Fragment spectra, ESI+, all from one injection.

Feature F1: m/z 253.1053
{147.081, 0.88} "C10H11O+"
{161.060, 0.50} "C10H9O2+"
{161.096, 0.64} "C11H13O+"
{165.055, 0.54} "C9H9O3+"
{165.091, 0.61} "C10H13O2+"
{175.075, 0.67} "C11H11O2+"
{189.091, 0.82} "C12H13O2+"
{193.049, 0.74} "C10H9O4+"
{193.085, 0.73}
{207.066, 0.52} "C11H11O4+"
{207.101, 0.81} "C12H15O3+"
{235.059, 0.52}
{235.096, 0.91} "C13H15O4+"
{253.107, 1.00} "precursor"
-> Tentative composition C13H17O5+. A better scan would help confirm this. It comes off at 3.1 min.

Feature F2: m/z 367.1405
{109.065, 0.32} "C7H9O+"
{145.102, 0.27} "C11H13+"
{215.108, 0.34} "C14H15O2+"
{243.103, 0.33} "C15H15O3+"
{285.113, 0.30} "C17H17O4+"
{289.110, 0.32} "C16H17O5+"
{303.125, 0.41} "C17H19O5+"
{317.111, 0.39}
{321.137, 0.26}
{331.120, 0.44} "C18H19O6+"
{335.123, 0.43}
{349.093, 0.26}
{349.134, 0.66}
{367.139, 1.00} "precursor"
-> Likely formula C18H22O8 ([M+H]+, ion C18H23O8+). It comes off at 3.2 min.
Ranked candidates for C18H22O8 [M+H]+: CC(O)C1OC(=O)CC2=C1C(O)C1OC(=O)C3(C)C(O)C4OC4C2(C)C13 0.08; CC(O)c1oc(=O)cc2c1CC1OC(=O)C3(C)C(O)C(O)C(O)C2(C)C13 (in silico) 0.03; other 0.89

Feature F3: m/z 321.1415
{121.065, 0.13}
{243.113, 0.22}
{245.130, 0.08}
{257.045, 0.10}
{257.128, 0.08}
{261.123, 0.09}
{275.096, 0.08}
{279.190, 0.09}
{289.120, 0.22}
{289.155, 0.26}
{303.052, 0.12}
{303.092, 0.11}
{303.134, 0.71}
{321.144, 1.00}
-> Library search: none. No formula scored well. Losses from the precursor: C2H4O2 to 261.123, CH2O2 + H2O to 257.128. It comes off at 2.9 min.

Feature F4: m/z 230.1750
{112.113, 0.30} "C7H14N+"
{130.123, 0.35} "C7H16NO+ from *N1CCCCC1CCO"
{174.113, 1.00} "C8H16NO3+ from *OC(=O)N1CCCCC1CCO"
{230.175, 0.35} "precursor"
-> [M+H]+ of C12H23NO3, probably Icaridin, CCC(C)OC(=O)N1CCCCC1CCO. Class: Piperidines. It comes off at 3.1 min.
Ranked candidates for C12H23NO3 [M+H]+: Icaridin, CCC(C)OC(=O)N1CCCCC1CCO 0.81; other 0.19

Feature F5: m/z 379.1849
{255.112, 0.04}
{274.131, 0.07} "C12H20NO6+"
{287.138, 0.05} "C16H19N2O3+"
{315.134, 0.22} "C17H19N2O4+"
{347.161, 1.00} "C18H23N2O5+"
{379.187, 0.86} "precursor"
-> Likely formula C19H26N2O6 ([M+H]+, ion C19H27N2O6+). It comes off at 3.0 min.

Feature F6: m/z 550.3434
{87.045, 0.08} "C4H7O2+"
{89.060, 1.00} "C4H9O2+"
{99.045, 0.07} "C5H7O2+"
{101.060, 0.13} "C5H9O2+"
{109.065, 0.04} "C7H9O+"
{133.086, 0.74} "C6H13O3+"
{145.086, 0.11} "C7H13O3+"
{155.071, 0.04} "C8H11O3+"
{177.113, 0.17} "C8H17O4+"
{219.103, 0.04} "C13H15O3+"
{239.148, 0.05} "C10H23O6+"
{289.936, 0.04}
{441.143, 0.04}
{533.314, 0.10}
-> [M+NH4]+ of C23H48O13; a weak lead is OCCOCCOCCOCC(COCCOCCO)(COCCOCCO)COCCOCCO or something close to it. It comes off at 3.1 min.

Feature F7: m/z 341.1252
{95.050, 0.26} "C6H7O+"
{99.045, 0.26} "C5H7O2+"
{100.113, 1.00}
{158.082, 0.62}
{175.075, 0.35} "C11H11O2+"
{189.091, 0.45} "C12H13O2+"
{217.086, 0.44} "C13H13O3+"
{231.101, 0.35} "C14H15O3+"
{245.082, 0.29} "C14H13O4+"
{259.097, 0.35} "C15H15O4+"
{277.106, 0.33}
{305.104, 0.42} "C16H17O6+"
{323.116, 0.44}
{341.120, 0.60}
-> Tentative composition C16H21O8+. A better scan would help confirm this. It comes off at 3.0 min.

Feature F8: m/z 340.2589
{96.081, 0.21} "C6H10N+"
{113.108, 0.11} "C6H13N2+"
{114.092, 0.25} "C6H12NO+"
{209.165, 0.57} "C12H21N2O+"
{226.192, 0.04} "C12H24N3O+"
{227.176, 0.22} "C12H23N2O2+"
{259.098, 0.05}
{305.103, 0.07}
{308.114, 0.04}
{322.130, 0.06}
{322.249, 1.00} "C18H32N3O2+"
{323.113, 0.08}
{340.260, 0.90} "precursor"
-> [M+H]+ of C18H33N3O3; best candidate, uncertain: O=C1CCCCCNC(=O)CCCCCNC(=O)CCCCCN1. Class: Lactams. It comes off at 3.1 min.
Ranked candidates: O=C1CCCCCNC(=O)CCCCCNC(=O)CCCCCN1 as [M+H]+ 0.68; 6-[6-(6-aminohexanoylamino)hexanoylamino]hexanoic acid, NCCCCCC(=O)NCCCCCC(=O)NCCCCCC(=O)O as [M+H-H2O]+ 0.03; other 0.29

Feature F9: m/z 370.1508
{89.060, 0.30} "C4H9O2+"
{261.113, 0.33} "C15H17O4+"
{271.098, 0.35} "C16H15O4+"
{271.131, 0.36}
{289.107, 0.56} "C16H17O5+"
{289.144, 0.43}
{299.128, 0.38}
{307.118, 0.49} "C16H19O6+"
{317.103, 0.47} "C17H17O6+"
{317.139, 0.71}
{335.113, 1.00} "C17H19O7+"
{335.150, 0.79}
{353.123, 0.62} "C17H21O8+"
{353.161, 0.33}
-> Likely formula C17H20O8 ([M+NH4]+, ion C17H24NO8+). It comes off at 3.3 min.

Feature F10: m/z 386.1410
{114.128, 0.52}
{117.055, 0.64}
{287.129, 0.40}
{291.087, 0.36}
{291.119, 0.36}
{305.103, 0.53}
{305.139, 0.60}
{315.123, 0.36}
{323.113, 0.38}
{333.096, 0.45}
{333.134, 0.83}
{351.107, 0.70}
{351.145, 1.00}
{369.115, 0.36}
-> Likely metal adduct ion. It comes off at 3.3 min.

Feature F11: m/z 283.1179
{135.081, 0.39} "C9H11O+"
{159.081, 0.39} "C11H11O+"
{163.075, 0.41} "C10H11O2+"
{177.091, 0.57} "C11H13O2+"
{191.070, 0.40} "C11H11O3+"
{191.107, 0.41} "C12H15O2+"
{205.050, 0.37} "C11H9O4+"
{205.086, 0.62} "C12H13O3+"
{219.102, 0.55} "C13H15O3+"
{223.096, 0.42}
{237.112, 0.44} "C13H17O4+"
{247.133, 0.43}
{265.108, 1.00} "C14H17O5+"
{283.117, 0.70} "precursor"
-> [M+H]+ of C14H18O6; a weak lead is CC1CCC2C(=O)C(=O)OC3OC4(C)CCC1C32OO4 or something close to it. It comes off at 3.3 min.
Ranked candidates for C14H18O6 [M+H]+: CC1CCC2C(=O)C(=O)OC3OC4(C)CCC1C32OO4 0.21; other 0.79

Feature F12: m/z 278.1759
{133.101, 0.06} "C10H13+"
{151.075, 0.05} "C9H11O2+"
{155.071, 0.04} "C8H11O3+"
{194.082, 0.05} "C10H12NO3+"
{218.081, 0.05}
{218.119, 0.05} "C13H16NO2+"
{232.099, 0.05}
{232.170, 0.20} "C15H22NO+"
{243.123, 0.06}
{260.060, 0.14}
{260.093, 0.10}
{260.128, 0.04}
{260.166, 0.04} "C16H22NO2+"
{278.176, 1.00} "precursor"
-> Likely formula C16H23NO3 ([M+H]+, ion C16H24NO3+). A better scan would help confirm this. It comes off at 3.1 min.

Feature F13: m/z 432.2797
{87.045, 0.05} "C4H7O2+"
{89.060, 1.00} "C4H9O2+ from *CCOCCO"
{133.086, 0.68} "C6H13O3+ from *CCOCCOCCO"
{177.112, 0.18} "C8H17O4+ from *CCOCCOCCOCCO"
{351.108, 0.04}
{415.254, 0.17} "C18H39O10+"
-> [M+NH4]+ of C18H38O10, probably Nonaethylene glycol, OCCOCCOCCOCCOCCOCCOCCOCCOCCO. Class: Organooxygen compounds. It comes off at 3.0 min.
Ranked candidates for C18H38O10 [M+NH4]+: Nonaethylene glycol, OCCOCCOCCOCCOCCOCCOCCOCCOCCO 0.86; other 0.14

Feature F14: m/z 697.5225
{96.082, 0.05} "C6H10N+"
{100.113, 0.18} "C6H14N+"
{114.092, 0.12} "C6H12NO+"
{182.154, 0.06} "C11H20NO+"
{209.165, 0.22} "C12H21N2O+"
{210.149, 0.23} "C12H20NO2+"
{226.193, 0.04} "C12H24N3O+"
{227.176, 0.06} "C12H23N2O2+"
{228.160, 0.10} "C12H22NO3+"
{343.308, 0.04} "C18H39N4O2+"
{453.344, 0.06}
{471.355, 0.08} "C24H47N4O5+"
{679.513, 0.07} "C36H67N6O6+"
{697.523, 1.00} "precursor"
-> [M+H]+ of C36H68N6O7; a weak lead is NCCCCCC(=O)NCCCCCC(=O)NCCCCCC(=O)NCCCCCC(=O)NCCCCCC(=O)NCCCCCC(=O)O or something close to it. It comes off at 3.1 min.
Ranked candidates for C36H68N6O7 [M+H]+: NCCCCCC(=O)NCCCCCC(=O)NCCCCCC(=O)NCCCCCC(=O)NCCCCCC(=O)NCCCCCC(=O)O 0.27; NCCCCCCNC(=O)CCCCC(=O)NCCCCCCNC(=O)CCCCC(=O)NCCCCCCNC(=O)CCCCC(=O)O 0.05; other 0.68

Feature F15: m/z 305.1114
{229.134, 0.12}
{245.093, 1.00} "C13H13N2O3+"
{273.124, 0.06}
{287.059, 0.04}
{287.103, 0.09} "C15H15N2O4+"
{287.139, 0.18}
{305.113, 0.75} "precursor"
-> Tentative composition C15H17N2O5+. It comes off at 2.9 min.

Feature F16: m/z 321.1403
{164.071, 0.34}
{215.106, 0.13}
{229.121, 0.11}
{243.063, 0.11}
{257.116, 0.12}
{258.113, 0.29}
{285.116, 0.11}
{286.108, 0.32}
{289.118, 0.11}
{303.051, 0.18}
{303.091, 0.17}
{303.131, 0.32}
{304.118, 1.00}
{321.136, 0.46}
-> Likely metal adduct ion. It comes off at 3.3 min.

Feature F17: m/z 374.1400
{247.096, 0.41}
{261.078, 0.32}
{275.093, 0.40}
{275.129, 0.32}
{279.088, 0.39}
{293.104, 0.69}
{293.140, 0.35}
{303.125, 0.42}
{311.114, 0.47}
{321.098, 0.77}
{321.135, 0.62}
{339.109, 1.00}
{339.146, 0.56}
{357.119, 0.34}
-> Probably not a sample metabolite as such: calcium adduct ion, CaC16H29NO4Cl+. It comes off at 3.0 min.

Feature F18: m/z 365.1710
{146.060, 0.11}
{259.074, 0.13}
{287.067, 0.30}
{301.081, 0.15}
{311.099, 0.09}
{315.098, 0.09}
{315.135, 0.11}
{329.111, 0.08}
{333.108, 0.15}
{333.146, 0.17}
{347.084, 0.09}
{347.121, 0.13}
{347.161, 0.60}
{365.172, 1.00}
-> Tentative composition C18H25N2O6+. It comes off at 2.9 min.

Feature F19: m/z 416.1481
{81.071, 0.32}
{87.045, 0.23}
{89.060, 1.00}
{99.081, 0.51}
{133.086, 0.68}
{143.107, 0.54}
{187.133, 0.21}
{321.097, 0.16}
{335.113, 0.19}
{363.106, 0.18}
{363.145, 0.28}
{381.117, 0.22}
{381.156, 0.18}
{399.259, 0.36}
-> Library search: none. No formula scored well. Fragments with one fitting formula: 89.060 C4H9O2+, 87.045 C4H7O2+, 81.071 C6H9+. Possible markers: 89.060 (polyethylene glycol unit). It comes off at 3.3 min.

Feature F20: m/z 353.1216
{150.055, 0.33}
{152.071, 0.38}
{168.048, 0.52}
{201.091, 0.34} "C13H13O2+"
{229.086, 0.32} "C14H13O3+"
{243.101, 0.27} "C15H15O3+"
{289.108, 0.46} "C16H17O5+"
{307.119, 0.30} "C16H19O6+"
{317.104, 0.34} "C17H17O6+"
{317.142, 0.28}
{321.146, 0.31}
{335.115, 0.55} "C17H19O7+"
{335.154, 0.40}
{353.122, 1.00} "precursor"
-> Tentative composition C17H21O8+. A better scan would help confirm this. It comes off at 3.1 min.

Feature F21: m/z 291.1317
{205.098, 0.09} "C11H13N2O2+"
{231.030, 0.04}
{231.115, 0.09}
{238.116, 0.04}
{241.097, 0.12}
{245.044, 0.06}
{245.082, 0.05}
{245.127, 0.07} "C12H18N2NaO2+"
{246.114, 0.04}
{259.108, 0.07}
{273.041, 0.06}
{273.078, 0.07}
{273.124, 0.39} "C13H18N2NaO3+"
{291.134, 1.00} "precursor"
-> Tentative composition C13H20N2NaO4+. It comes off at 3.0 min.

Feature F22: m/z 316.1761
{134.097, 0.18}
{144.066, 0.15}
{182.118, 0.14} "C10H16NO2+"
{217.087, 0.16} "C13H13O3+"
{217.122, 0.16} "C14H17O2+"
{229.134, 0.23}
{235.097, 0.26} "C13H15O4+"
{253.107, 0.16} "C13H17O5+"
{256.155, 1.00} "C13H22NO4+"
{263.093, 0.27}
{281.104, 0.50}
{281.139, 0.19} "C15H21O5+"
{299.114, 0.23}
{316.179, 0.52} "precursor"
-> Tentative composition C15H26NO6+. A better scan would help confirm this. It comes off at 3.0 min.

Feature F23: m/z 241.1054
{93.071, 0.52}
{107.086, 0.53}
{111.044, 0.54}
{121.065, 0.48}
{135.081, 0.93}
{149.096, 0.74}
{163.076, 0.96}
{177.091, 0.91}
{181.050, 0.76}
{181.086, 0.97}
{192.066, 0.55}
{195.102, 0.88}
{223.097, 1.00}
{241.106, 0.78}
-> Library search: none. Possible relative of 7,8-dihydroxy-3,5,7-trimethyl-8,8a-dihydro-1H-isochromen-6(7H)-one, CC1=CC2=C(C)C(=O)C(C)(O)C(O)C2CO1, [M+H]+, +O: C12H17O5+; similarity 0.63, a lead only. Ranked ion formulas (unconfirmed): C12H17O5+, score 0.89. If right, neutral C12H16O5, [M+H]+. Assuming C12H17O5+: main product ions: 223.097 C12H15O4+, 195.102 C11H15O3+, 181.086 C10H13O3+, 181.050 C9H9O4+, 177.091 C11H13O2+, 163.076 C10H11O2+, 149.096 C10H13O+, 135.081 C9H11O+, 121.065 C8H9O+, 111.044 C6H7O2+, 107.086 C8H11+, 93.071 C7H9+. Losses from the precursor: CH2O2 to 195.102, C2H4O2 to 181.086, CH2O2 + H2O to 177.091. It comes off at 3.2 min.

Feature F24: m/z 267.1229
{87.045, 0.12} "C4H7O2+"
{88.048, 0.08}
{105.055, 1.00} "C4H9O3+"
{106.058, 0.60}
{127.039, 0.19} "C6H7O3+"
{128.043, 0.25}
{145.050, 0.09} "C6H9O4+"
{146.053, 0.11}
{161.096, 0.09} "C11H13O+"
{164.063, 0.12} "C13H8+•"
{177.076, 0.12} "C7H13O5+"
{178.079, 0.31} "C14H10+•"
{207.064, 0.08}
{249.111, 0.11}
-> The ion is C14H19O5+. A better scan would help confirm this. It comes off at 3.1 min.

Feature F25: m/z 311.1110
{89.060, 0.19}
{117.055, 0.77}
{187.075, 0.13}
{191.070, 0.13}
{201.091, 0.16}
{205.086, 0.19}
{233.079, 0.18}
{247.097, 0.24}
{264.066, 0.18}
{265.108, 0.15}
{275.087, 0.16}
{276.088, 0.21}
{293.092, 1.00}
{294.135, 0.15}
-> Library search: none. No formula scored well. Losses from the precursor: CH2O2 to 265.108, CH2O2 + H2O to 247.097. Fragments with one fitting formula: 117.055 C5H9O3+, 89.060 C4H9O2+. Possible markers: 89.060 (polyethylene glycol unit). It comes off at 3.0 min.

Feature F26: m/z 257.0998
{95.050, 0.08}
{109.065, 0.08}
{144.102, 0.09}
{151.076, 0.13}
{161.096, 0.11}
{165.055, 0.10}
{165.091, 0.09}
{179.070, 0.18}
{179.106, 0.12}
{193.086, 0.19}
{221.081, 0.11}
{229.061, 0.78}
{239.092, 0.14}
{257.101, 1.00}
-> Tentative composition C10H18NaO6+. Another ion of the same compound would help confirm this. It comes off at 2.9 min.

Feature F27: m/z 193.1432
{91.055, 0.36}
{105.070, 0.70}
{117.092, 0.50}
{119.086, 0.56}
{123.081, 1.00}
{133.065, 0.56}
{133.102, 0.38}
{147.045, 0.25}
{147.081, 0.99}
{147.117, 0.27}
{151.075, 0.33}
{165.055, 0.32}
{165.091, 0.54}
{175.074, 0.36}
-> Likely formula C9H20O4 ([M+H]+, ion C9H21O4+). It comes off at 2.9 min.

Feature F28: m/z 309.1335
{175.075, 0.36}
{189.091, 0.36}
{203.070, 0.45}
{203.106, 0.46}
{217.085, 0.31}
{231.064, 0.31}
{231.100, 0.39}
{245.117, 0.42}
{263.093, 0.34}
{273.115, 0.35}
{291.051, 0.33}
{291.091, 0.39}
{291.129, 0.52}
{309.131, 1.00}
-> Probably not a sample metabolite as such: calcium adduct ion, CaC13H26O4Na+. It comes off at 3.2 min.

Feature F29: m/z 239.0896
{105.070, 0.36} "C8H9+"
{133.065, 0.33} "C9H9O+"
{147.081, 0.40} "C10H11O+"
{151.076, 0.57} "C9H11O2+"
{161.060, 0.43} "C10H9O2+"
{165.055, 0.60} "C9H9O3+"
{165.091, 0.35} "C10H13O2+"
{175.075, 0.46}
{175.111, 0.33}
{179.069, 0.66} "C8H12NaO3+"
{193.050, 0.85}
{193.085, 1.00} "C9H14NaO3+"
{221.082, 0.69}
{239.090, 0.89} "precursor"
-> Tentative composition C10H16NaO5+. A better scan would help confirm this. It comes off at 2.9 min.

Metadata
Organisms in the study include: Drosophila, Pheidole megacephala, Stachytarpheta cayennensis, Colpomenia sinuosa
MS platform: Q Exactive
Sample: material: seawater dissolved organic matter; method: C18 reverse phase, positive mode, Q Exactive; extract: methanol (100%); latitude and longitude as deposited: 21.64 N, 158.06 W
Study: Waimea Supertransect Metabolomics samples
